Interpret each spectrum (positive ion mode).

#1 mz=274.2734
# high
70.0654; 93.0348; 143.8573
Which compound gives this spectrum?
The ion is C16H36NO2+. This scan alone may not settle the call. Retention time: 7.8 min.

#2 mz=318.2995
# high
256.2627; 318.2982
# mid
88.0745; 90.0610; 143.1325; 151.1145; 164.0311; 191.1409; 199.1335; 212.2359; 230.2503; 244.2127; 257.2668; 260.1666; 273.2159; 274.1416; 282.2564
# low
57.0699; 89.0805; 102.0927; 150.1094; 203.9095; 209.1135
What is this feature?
Ion formula probably C18H40NO3+. Retention time: 9.2 min.

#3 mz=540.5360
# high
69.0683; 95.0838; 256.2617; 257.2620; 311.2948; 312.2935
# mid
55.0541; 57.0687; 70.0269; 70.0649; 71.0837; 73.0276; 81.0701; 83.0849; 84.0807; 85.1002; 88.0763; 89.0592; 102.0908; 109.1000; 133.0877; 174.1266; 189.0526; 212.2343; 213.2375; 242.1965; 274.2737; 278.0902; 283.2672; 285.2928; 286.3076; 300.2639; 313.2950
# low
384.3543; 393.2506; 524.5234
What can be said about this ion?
Ion formula probably C34H70NO3+. Retention time: 8.3 min.

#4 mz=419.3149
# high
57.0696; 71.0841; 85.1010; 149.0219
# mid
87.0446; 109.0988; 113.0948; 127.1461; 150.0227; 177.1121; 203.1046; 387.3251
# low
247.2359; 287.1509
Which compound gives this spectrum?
The ion is C26H43O4+. This scan alone may not settle the call. Retention time: 8.0 min.

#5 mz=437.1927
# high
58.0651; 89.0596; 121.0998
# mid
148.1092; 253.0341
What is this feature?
Ion formula probably C24H30NaO6+. This scan alone may not settle the call. Retention time: 8.1 min.
Structure candidates for C24H30O6 [M+Na]+, most likely first: Eplerenone, COC(=O)C1CC2=CC(=O)CCC2(C)C23OC2CC2(C)C(CCC24CCC(=O)O4)C13, p=0.28; none of these, p=0.72

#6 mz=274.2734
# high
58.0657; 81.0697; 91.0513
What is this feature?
Ion formula probably C16H36NO2+. Retention time: 9.1 min.
Peaks: 81.0697: C6H9+; 58.0657: C3H8N+
Structure candidates for C16H32O2 [M+NH4]+, most likely first: hydroxyhexadecanal, CCCCCCCCCCCCCCC(O)C=O, p=0.14; 13-methylpentadec-14-ene-1,13-diol, C=CC(C)(O)CCCCCCCCCCCCO, p=0.03; none of these, p=0.83

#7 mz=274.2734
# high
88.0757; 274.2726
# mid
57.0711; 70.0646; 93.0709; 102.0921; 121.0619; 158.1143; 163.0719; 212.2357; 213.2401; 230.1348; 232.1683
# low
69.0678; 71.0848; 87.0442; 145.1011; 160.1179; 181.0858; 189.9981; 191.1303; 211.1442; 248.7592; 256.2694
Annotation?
Likely formula C16H35NO2 ([M+H]+, ion C16H36NO2+). Retention time: 8.5 min.

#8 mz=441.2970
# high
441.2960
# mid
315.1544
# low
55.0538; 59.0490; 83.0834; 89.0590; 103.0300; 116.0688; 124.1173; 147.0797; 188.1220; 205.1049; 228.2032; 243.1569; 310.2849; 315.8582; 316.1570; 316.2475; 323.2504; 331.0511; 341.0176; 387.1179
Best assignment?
Ion formula probably C26H42NaO4+. This scan alone may not settle the call. Retention time: 9.5 min.

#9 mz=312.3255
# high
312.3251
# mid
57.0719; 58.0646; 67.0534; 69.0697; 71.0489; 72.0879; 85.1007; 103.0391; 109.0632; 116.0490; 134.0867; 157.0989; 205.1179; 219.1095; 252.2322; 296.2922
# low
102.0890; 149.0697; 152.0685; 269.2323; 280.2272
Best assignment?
The ion is C20H42NO+. This scan alone may not settle the call. Retention time: 9.0 min.

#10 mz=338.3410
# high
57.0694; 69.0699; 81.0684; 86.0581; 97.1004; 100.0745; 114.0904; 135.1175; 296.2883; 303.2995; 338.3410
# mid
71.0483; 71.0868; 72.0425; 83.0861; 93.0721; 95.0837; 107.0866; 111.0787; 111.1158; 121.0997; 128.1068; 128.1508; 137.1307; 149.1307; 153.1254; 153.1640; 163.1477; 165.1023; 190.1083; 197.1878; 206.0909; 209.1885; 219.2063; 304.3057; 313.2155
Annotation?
The ion is C22H44NO+. Retention time: 8.8 min.

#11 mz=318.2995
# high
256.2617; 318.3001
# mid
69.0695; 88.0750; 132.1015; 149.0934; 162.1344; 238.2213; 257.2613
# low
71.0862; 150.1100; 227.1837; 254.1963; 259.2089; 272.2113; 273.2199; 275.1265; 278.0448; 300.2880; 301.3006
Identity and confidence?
Ion formula probably C18H40NO3+. Retention time: 8.1 min.

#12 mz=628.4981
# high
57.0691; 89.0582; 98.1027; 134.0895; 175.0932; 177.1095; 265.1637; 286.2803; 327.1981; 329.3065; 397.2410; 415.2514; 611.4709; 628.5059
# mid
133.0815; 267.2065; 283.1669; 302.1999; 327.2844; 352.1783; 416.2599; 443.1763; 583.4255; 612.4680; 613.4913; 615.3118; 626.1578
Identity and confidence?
Ion formula probably C32H70NO10+. Retention time: 7.8 min.

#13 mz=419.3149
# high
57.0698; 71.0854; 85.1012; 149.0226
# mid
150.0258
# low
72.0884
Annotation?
Formula candidates: C26H43O4+ (score 0.82, explains 68%). If C26H43O4+: fragments: 149.0226 C8H5O3+, 85.1012 C6H13+, 71.0854 C5H11+, 57.0698 C4H9+. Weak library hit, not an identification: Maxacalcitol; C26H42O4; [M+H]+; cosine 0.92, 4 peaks. Retention time: 9.3 min.

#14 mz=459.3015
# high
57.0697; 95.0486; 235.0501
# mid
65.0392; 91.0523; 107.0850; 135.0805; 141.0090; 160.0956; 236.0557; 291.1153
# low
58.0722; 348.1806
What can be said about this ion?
Ion formula probably C28H44O3P+. Retention time: 9.1 min.
Peaks: 291.1153: C16H20O3P+; 107.0850: C8H11+; 65.0392: C5H5+; 57.0697: C4H9+
Structure candidates for C28H43O3P [M+H]+, most likely first: bis(2,4-ditert-butylphenyl) hydrogen phosphite, CC(C)(C)c1ccc(OP(O)Oc2ccc(C(C)(C)C)cc2C(C)(C)C)c(C(C)(C)C)c1, p=0.16; bis(4-tert-butylphenyl) 2-ethylhexyl phosphite, CCCCC(CC)COP(Oc1ccc(C(C)(C)C)cc1)Oc1ccc(C(C)(C)C)cc1, p=0.04; bis(3,5-ditert-butylphenyl) hydrogen phosphite, CC(C)(C)c1cc(OP(O)Oc2cc(C(C)(C)C)cc(C(C)(C)C)c2)cc(C(C)(C)C)c1, p=0.03; none of these, p=0.77

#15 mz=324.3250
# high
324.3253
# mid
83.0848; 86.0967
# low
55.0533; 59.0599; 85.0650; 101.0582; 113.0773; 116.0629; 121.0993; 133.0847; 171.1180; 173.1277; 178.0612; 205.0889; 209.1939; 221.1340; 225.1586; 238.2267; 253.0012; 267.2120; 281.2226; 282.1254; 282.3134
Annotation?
The ion is C21H42NO+. This scan alone may not settle the call. Retention time: 8.8 min.

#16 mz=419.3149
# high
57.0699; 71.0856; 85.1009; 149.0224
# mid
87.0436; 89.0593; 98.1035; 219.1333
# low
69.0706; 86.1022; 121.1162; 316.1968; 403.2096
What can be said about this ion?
Formula candidates: C26H43O4+ (score 0.81, explains 66%). If C26H43O4+: main product ions: 149.0224 C8H5O3+, 87.0436 C4H7O2+, 85.1009 C6H13+, 71.0856 C5H11+, 69.0706 C5H9+, 57.0699 C4H9+. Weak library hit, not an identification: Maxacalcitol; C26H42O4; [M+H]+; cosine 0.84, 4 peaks. Retention time: 8.7 min.

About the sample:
Instrument: 6545 Q-TOF LC/MS
Sample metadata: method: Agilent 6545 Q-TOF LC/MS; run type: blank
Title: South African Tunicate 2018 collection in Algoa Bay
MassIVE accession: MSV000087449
